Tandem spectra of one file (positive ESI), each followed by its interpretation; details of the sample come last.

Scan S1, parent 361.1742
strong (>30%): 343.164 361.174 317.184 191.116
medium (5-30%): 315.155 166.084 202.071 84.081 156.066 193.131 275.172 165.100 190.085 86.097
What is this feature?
Ion formula probably C17H26N2NaO5+. Estimated probability 0.81. It comes off at 1.8 min.
Fragment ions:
m/z 84.081 C5H10N+
m/z 86.097 C5H12N+
m/z 156.066 C7H10NO3+
m/z 165.100 C7H14N2NaO+ (loss of C10H12O4)
m/z 166.084 C7H13NNaO2+ (loss of C10H13NO3)
m/z 191.116 C9H16N2NaO+ (loss of C8H10O4)
m/z 193.131 C9H18N2NaO+ (loss of C8H8O4)
m/z 202.071 C8H12NO5+ (loss of C9H14NNa)
m/z 275.172 C14H24N2NaO2+ (loss of C3H2O3)
m/z 317.184 C16H26N2NaO3+ (loss of CO2)
m/z 343.164 C17H24N2NaO4+ (loss of H2O)
m/z 361.174 C17H26N2NaO5+ precursor

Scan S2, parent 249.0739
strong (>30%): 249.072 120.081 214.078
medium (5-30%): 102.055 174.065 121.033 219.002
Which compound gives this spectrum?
By mass alone: 102.055 C4H8NO2+. It comes off at 1.4 min.

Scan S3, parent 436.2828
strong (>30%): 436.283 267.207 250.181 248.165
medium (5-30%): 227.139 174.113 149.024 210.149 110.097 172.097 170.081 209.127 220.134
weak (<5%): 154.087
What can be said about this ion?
By mass alone: 174.113 C8H16NO3+, 172.097 C8H14NO3+, 154.087 C8H12NO2+, 110.097 C7H12N+. It comes off at 2.4 min.

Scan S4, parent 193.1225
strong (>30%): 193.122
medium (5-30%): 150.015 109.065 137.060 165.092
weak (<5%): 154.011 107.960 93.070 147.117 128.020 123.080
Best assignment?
Composition C12H17O2+; not identified further. Estimated probability 0.99. It comes off at 2.7 min.
Fragment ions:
m/z 93.070 C7H9+ (loss of C5H8O2)
m/z 109.065 C7H9O+ (loss of C5H8O)
m/z 123.080 C8H11O+ (loss of C4H6O)
m/z 137.060 C8H9O2+ (loss of C4H8)
m/z 147.117 C11H15+ (loss of CH2O2)
m/z 165.092 C10H13O2+ (loss of C2H4)
m/z 193.122 C12H17O2+ precursor
Candidates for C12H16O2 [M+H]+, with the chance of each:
2,2,5-trimethyl-3,4-dihydrochromen-6-ol, Cc1c(O)ccc2c1CCC(C)(C)O2: 11%
2,2,8-trimethyl-3,4-dihydrochromen-6-ol, Cc1cc(O)cc2c1OC(C)(C)CC2: 6%
2,2,6-trimethyl-3,4-dihydrochromen-7-ol, Cc1cc2c(cc1O)OC(C)(C)CC2: 5%
something else: 78%

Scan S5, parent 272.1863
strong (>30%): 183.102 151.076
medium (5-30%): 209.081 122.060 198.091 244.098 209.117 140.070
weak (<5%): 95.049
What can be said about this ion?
Ion formula probably C14H26NO4+. Estimated probability 0.64. It comes off at 2.5 min.
Fragment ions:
m/z 95.049 C6H7O+ (loss of C8H19NO3)
m/z 122.060 C7H8NO+ (loss of C7H18O3)
m/z 140.070 C7H10NO2+ (loss of C7H16O2)
m/z 183.102 C10H15O3+ (loss of C4H11NO)
m/z 209.117 C12H17O3+ (loss of C2H9NO)

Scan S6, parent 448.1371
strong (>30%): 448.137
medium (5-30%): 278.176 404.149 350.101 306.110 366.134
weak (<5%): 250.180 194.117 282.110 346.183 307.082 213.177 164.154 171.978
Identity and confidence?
Ion C23H23NNaO7+, likely [M+Na]+ of C23H23NO7; structure open. This ion alone may not settle the call. Estimated probability 0.79. It comes off at 2.8 min.
Fragment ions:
m/z 194.117 C11H16NO2+
m/z 282.110 C15H17NNaO3+ (loss of C8H6O4)
m/z 306.110 C17H17NNaO3+ (loss of C6H6O4)
m/z 307.082 C15H15O7+ (loss of C8H8NNa)
m/z 350.101 C18H17NNaO5+ (loss of C5H6O2)
m/z 366.134 C21H20NO5+ (loss of C2H3NaO2)
m/z 404.149 C22H23NNaO5+ (loss of CO2)
m/z 448.137 C23H23NNaO7+ precursor

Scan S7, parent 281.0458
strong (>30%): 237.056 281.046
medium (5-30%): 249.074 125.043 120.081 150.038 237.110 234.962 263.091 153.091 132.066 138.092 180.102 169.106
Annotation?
Neutral losses: CO2 to 237.056. By mass alone: 132.066 C5H10NO3+. It comes off at 2.1 min.

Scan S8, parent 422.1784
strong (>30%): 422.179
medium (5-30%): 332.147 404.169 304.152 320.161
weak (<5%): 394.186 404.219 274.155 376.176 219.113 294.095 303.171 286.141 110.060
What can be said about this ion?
Ion C19H29NNaO8+, likely [M+Na]+ of C19H29NO8; structure open. This ion alone may not settle the call. Estimated probability 0.86. It comes off at 2.6 min.
Fragment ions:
m/z 110.060 C6H8NO+
m/z 274.155 C15H23NaO3+•
m/z 286.141 C15H21NNaO3+ (loss of C4H8O5)
m/z 294.095 C12H17NNaO6+ (loss of C7H12O2)
m/z 304.152 C15H23NNaO4+ (loss of C4H6O4)
m/z 332.147 C16H23NNaO5+ (loss of C3H6O3)
m/z 394.186 C18H29NNaO7+ (loss of CO)
m/z 404.169 C19H27NNaO7+ (loss of H2O)
m/z 422.179 C19H29NNaO8+ precursor

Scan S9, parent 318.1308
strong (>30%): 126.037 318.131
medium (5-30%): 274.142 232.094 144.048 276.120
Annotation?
Composition C15H21NNaO5+; not identified further. This ion alone may not settle the call. Some main peaks are unassigned, so the spectrum may be mixed. It comes off at 1.6 min.

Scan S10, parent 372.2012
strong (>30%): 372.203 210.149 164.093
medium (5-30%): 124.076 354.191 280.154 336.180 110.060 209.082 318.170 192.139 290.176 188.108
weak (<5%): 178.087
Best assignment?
Neutral losses: H2O to 354.191, 2 H2O to 336.180, 3 H2O to 318.170, C6H10O5 to 210.149. By mass alone: 164.093 C7H10N5+, 124.076 C7H10NO+, 110.060 C6H8NO+. It comes off at 2.6 min.

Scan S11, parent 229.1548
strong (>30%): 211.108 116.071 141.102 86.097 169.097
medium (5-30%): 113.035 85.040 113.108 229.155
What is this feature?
Composition C11H21N2O3+; not identified further. Likely class: Carboxylic acids and derivatives. Estimated probability 0.98. It comes off at 1.2 min.
Fragment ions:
m/z 85.040 C3H5N2O+ (loss of C8H16O2)
m/z 86.097 C5H12N+ (loss of C6H9NO3)
m/z 113.035 C4H5N2O2+ (loss of C7H16O)
m/z 113.108 C6H13N2+ (loss of C5H8O3)
m/z 116.071 C5H10NO2+ (loss of C6H11NO)
m/z 141.102 C7H13N2O+ (loss of C4H8O2)
m/z 169.097 C8H13N2O2+ (loss of C3H8O)
m/z 229.155 C11H21N2O3+ precursor

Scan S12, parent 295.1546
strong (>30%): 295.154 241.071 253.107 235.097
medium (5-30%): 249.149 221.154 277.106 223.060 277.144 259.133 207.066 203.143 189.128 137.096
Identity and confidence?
Composition C16H23O5+; not identified further. Estimated probability 0.91. It comes off at 3.0 min.
Fragment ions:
m/z 137.096 C9H13O+ (loss of C7H10O4)
m/z 189.128 C13H17O+ (loss of C3H6O4)
m/z 203.143 C14H19O+ (loss of C2H4O4)
m/z 207.066 C11H11O4+ (loss of C5H12O)
m/z 221.154 C14H21O2+ (loss of C2H2O3)
m/z 223.060 C11H11O5+ (loss of C5H12)
m/z 235.097 C13H15O4+ (loss of C3H8O)
m/z 249.149 C15H21O3+ (loss of CH2O2)
m/z 253.107 C13H17O5+ (loss of C3H6)
m/z 259.133 C16H19O3+ (loss of 2 H2O)
m/z 277.144 C16H21O4+ (loss of H2O)
m/z 295.154 C16H23O5+ precursor

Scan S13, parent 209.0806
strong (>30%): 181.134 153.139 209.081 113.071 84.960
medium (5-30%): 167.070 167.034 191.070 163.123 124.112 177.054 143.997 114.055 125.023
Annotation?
Composition C11H13O4+; not identified further. This ion alone may not settle the call. Some main peaks are unassigned, so the spectrum may be mixed. It comes off at 2.0 min.

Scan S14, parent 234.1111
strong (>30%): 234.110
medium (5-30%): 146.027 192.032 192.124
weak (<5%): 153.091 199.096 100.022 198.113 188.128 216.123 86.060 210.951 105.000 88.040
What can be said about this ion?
By mass alone: 88.040 C3H6NO2+, 86.060 C4H8NO+. It comes off at 0.7 min.

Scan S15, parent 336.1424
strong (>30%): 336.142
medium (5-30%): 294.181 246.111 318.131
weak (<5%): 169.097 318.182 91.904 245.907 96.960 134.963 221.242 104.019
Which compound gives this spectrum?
Ion formula probably C15H23NNaO6+. It comes off at 1.6 min.

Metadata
Source: Bacillus subtilis
Instrument: Q Exactive
Preparation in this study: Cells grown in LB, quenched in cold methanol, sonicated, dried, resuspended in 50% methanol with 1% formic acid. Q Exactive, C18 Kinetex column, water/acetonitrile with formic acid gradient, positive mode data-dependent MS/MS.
Data set: Bacillus-Fungus interaction IV
